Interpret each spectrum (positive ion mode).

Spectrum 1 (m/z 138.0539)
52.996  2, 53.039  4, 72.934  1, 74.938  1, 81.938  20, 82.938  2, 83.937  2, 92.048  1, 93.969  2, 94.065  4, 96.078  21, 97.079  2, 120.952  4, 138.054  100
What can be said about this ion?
Tentative composition C7H8NO2+. It comes off at 0.2 min.

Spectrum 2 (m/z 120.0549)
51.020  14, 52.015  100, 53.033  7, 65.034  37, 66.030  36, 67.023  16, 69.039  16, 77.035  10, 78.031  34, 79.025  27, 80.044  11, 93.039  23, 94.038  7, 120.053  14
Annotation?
Tentative composition C6H6N3+. Much of the strong signal is not assigned to this ion. It comes off at 0.8 min.

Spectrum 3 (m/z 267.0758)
91.035  8, 126.054  11 C6H8NO2+, 175.048  9 C7H8N2NaO2+ loss of C3H8OS, 176.057  30, 203.077  100 C9H12N2NaO2+ loss of CH4OS, 204.079  21, 223.063  10, 234.078  6, 236.090  6, 237.063  8, 242.094  7, 250.052  10 C10H13NNaO3S+ loss of NH3, 252.043  8, 267.075  87 C10H16N2NaO3S+ precursor
Identity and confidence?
Tentative composition C10H16N2NaO3S+. A better scan would help confirm this. (p = 0.69). It comes off at 0.4 min.
Chance of each structure for C10H16N2O3S [M+Na]+: Cyclo(L-Pro-OMet), C[S+]([O-])CCC1NC(=O)C2CCCN2C1=O: 0.26 | not listed: 0.74

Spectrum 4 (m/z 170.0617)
67.053  12 C5H7+, 80.048  14 C5H6N+ loss of C3H6OS, 85.007  13, 99.025  22 C5H7S+ loss of C3H5NO, 106.066  12 C7H8N+ loss of CH4OS, 111.864  13, 116.049  13 C8H6N+ loss of H6OS, 127.089  12, 130.044  16, 139.045  100, 142.027  12, 152.053  35 C8H10NS+ loss of H2O, 155.063  13, 170.060  28
Best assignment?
C8H12NOS+; most likely C8H11NOS as [M+H]+. No structure assigned. (p = 0.82). It comes off at 0.7 min.

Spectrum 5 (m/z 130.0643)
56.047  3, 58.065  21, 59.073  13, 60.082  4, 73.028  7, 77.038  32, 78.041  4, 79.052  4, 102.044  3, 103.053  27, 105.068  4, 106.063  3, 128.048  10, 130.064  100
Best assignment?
The ion is C9H8N+. A better scan would help confirm this. It comes off at 0.8 min.

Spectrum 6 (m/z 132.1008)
53.041  11, 56.021  3, 58.065  100 C3H8N+ loss of C3H6O2, 59.073  77, 60.081  27 C3H10N+ loss of C3H4O2, 61.081  4, 73.027  33 C3H5O2+ loss of C3H9N, 77.038  13, 79.053  8 C6H7+ loss of 2 H2O + NH3, 88.940  10, 90.903  7, 107.048  10, 116.070  8 C5H10NO2+ loss of CH4, 132.102  93 C6H14NO2+ precursor
What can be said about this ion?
C6H14NO2+; most likely C6H13NO2 as [M+H]+. No structure assigned. (p = 0.89). It comes off at 0.1 min.
Chance of each structure for C6H13NO2 [M+H]+: Beta-alanine betaine, C[N+](C)(C)CCC(=O)[O-]: 0.55 | not listed: 0.45

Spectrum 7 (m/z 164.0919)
57.934  29, 65.037  25, 67.029  29 C3H3N2+ loss of C4H7N3, 77.039  43, 81.032  29, 82.039  25 C3H4N3+ loss of C4H6N2, 92.047  26, 93.031  100, 94.041  34 C4H4N3+ loss of C3H6N2, 94.061  25, 95.043  25, 119.032  24, 120.042  77, 121.049  80 C5H5N4+ loss of C2H5N
What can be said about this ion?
[M+H]+ of C7H9N5; best candidate, uncertain: 6-dimethylaminopurine, CN(C)c1ncnc2nc[nH]c12. (p = 0.58). It comes off at 0.7 min.
Chance of each structure for C7H9N5 [M+H]+: 6-dimethylaminopurine, CN(C)c1ncnc2nc[nH]c12: 0.58 | N,N-dimethyl-1H-imidazo[4,5-d]pyridazin-4-amine, CN(C)c1nncc2[nH]cnc12: 0.03 | not listed: 0.39

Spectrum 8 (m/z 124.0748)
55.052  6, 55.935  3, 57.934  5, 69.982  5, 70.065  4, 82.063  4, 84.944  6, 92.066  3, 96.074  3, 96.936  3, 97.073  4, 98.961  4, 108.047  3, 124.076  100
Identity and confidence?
Tentative composition C7H10NO+. It comes off at 0.7 min.

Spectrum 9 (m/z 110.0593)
53.038  82 C4H5+ loss of C2H3NO, 55.054  58 C4H7+ loss of C2HNO, 55.935  15, 65.038  41 C5H5+ loss of CH3NO, 67.040  100, 68.045  16, 70.960  10, 80.050  23 C5H6N+ loss of CH2O, 81.034  40 C5H5O+ loss of CH3N, 81.937  50, 82.065  77 C5H8N+ loss of CO, 83.052  18, 92.049  12 C6H6N+ loss of H2O, 110.058  28
Identity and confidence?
The ion is C6H8NO+. A better scan would help confirm this. (p = 0.97). It comes off at 0.7 min.
Chance of each structure: 2-Azabicyclo[2.1.1]hexane-1-carboxylic acid, O=C(O)C12CC(CN1)C2 as [M+H-H2O]+: 0.15 | Vince lactam, O=C1NC2C=CC1C2 as [M+H]+: 0.05 | not listed: 0.80

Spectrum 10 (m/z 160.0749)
115.054  23 C9H7+ loss of CH3NO, 117.056  13, 118.063  7 C8H8N+ loss of C2H2O, 120.043  12 C7H6NO+ loss of C3H4, 121.050  10, 122.057  11, 123.067  8, 130.066  42 C9H8N+ loss of CH2O, 131.070  10, 132.080  56 C9H10N+ loss of CO, 133.082  13, 142.062  7, 143.072  15, 160.075  100 C10H10NO+ precursor
Which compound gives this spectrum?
[M+H]+ of C10H9NO; best candidate, uncertain: quinolin-4-ylmethanol, OCc1ccnc2ccccc12. (p = 0.55). It comes off at 0.5 min.
Chance of each structure for C10H9NO [M+H]+: quinolin-4-ylmethanol, OCc1ccnc2ccccc12: 0.55 | not listed: 0.45

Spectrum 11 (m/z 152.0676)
51.022  12 C4H3+, 53.038  23 C4H5+ loss of C2H6NNaO2, 54.045  15, 55.029  19, 66.044  7, 67.040  15, 67.049  7, 69.984  8, 77.036  14, 80.048  100, 81.065  7, 108.043  8, 109.050  92, 111.090  9
What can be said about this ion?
C6H11NNaO2+; most likely C6H11NO2 as [M+Na]+. No structure assigned. A better scan would help confirm this. (p = 0.72). It comes off at 0.4 min.

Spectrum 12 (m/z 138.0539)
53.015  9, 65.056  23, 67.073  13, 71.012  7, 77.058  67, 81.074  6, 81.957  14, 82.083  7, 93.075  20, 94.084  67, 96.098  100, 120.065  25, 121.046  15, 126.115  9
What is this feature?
Tentative composition C7H8NO2+. A better scan would help confirm this. It comes off at 0.9 min.

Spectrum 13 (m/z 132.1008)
51.023  53 C4H3+ loss of C2H11NO2, 53.014  10, 53.038  9 C4H5+ loss of C2H9NO2, 58.064  100 C3H8N+ loss of C3H6O2, 59.071  16, 65.012  9, 67.042  13, 77.039  48, 78.031  8, 79.042  7, 79.055  6 C6H7+ loss of 2 H2O + NH3, 80.048  8 C5H6N+ loss of CH8O2, 89.034  6, 104.049  9
Annotation?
C6H14NO2+; most likely C6H13NO2 as [M+H]+. No structure assigned. (p = 0.83). It comes off at 0.5 min.
Chance of each structure for C6H13NO2 [M+H]+: Alanine betaine, CC(C(=O)[O-])[N+](C)(C)C: 0.10 | not listed: 0.90

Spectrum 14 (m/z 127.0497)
56.049  1 C3H6N+ loss of C2HNO2, 77.024  1, 81.044  3 C4H5N2+ loss of CH2O2, 82.066  6, 84.043  7 C4H6NO+ loss of HNCO, 96.008  9 C4H2NO2+ loss of CH5N, 98.965  1, 99.089  3, 100.960  3, 101.037  5, 101.075  5, 110.024  17 C5H4NO2+ loss of NH3, 127.050  100 C5H7N2O2+ precursor
What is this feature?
C5H7N2O2+; most likely C5H6N2O2 as [M+H]+. No structure assigned. (p = 0.89). It comes off at 0.5 min.
Chance of each structure for C5H6N2O2 [M+H]+: Thymine, Cc1cnc(O)nc1O: 0.29 | 6-methyl-1H-pyrimidine-2,4-dione, Cc1cc(=O)[nH]c(=O)[nH]1: 0.06 | not listed: 0.65

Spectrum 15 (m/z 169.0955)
55.057  7, 60.986  8, 70.064  100 C4H8N+ loss of C4H5NO2, 71.068  6, 72.042  15, 96.078  6, 98.056  7, 99.027  7, 107.073  8, 128.044  10, 139.043  16, 140.049  10, 152.049  10, 169.096  26 C8H13N2O2+ precursor
Which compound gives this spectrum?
C8H13N2O2+; most likely C8H12N2O2 as [M+H]+. No structure assigned. (p = 0.79). It comes off at 0.6 min.
Chance of each structure for C8H12N2O2 [M+H]+: Cyclo(-Ala-Pro), CC1N=C(O)C2CCCN2C1=O: 0.44 | not listed: 0.56

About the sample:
Source: Antarctic bacteria
MS platform: Agilent QTOF
Study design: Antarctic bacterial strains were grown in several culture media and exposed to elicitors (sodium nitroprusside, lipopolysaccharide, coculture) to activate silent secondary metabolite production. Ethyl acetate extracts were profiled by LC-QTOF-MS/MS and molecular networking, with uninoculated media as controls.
Sample: medium: R2YE; treatment: sodium nitroprusside (SNP)
Title: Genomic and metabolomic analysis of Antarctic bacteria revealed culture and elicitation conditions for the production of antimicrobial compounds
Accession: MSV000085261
